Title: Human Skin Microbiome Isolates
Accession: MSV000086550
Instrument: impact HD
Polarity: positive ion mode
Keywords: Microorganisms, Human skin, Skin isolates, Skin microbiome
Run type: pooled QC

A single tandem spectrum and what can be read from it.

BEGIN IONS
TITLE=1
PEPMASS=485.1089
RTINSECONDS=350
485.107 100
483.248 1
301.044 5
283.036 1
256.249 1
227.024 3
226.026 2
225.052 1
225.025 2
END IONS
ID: Reads as siloxane background ion. This scan alone may not settle the call.
